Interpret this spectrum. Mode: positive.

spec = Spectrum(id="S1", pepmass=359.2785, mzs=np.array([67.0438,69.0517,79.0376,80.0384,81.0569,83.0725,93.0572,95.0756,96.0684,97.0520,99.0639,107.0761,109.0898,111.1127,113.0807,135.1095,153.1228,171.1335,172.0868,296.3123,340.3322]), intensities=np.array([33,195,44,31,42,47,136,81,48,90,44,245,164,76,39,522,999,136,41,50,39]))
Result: Best ion formula, uncertain: C20H39O5+. This scan alone may not settle the call. Much of the strong signal is not assigned to this ion. Retention 318 s.

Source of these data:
Species: Pseudomonas aeruginosa
Acquired on: microTOF LC
Preparation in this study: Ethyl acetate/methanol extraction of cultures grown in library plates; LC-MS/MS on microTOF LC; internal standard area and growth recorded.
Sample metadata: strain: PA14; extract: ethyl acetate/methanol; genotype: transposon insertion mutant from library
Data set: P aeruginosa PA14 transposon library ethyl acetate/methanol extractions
Tags: proteomics
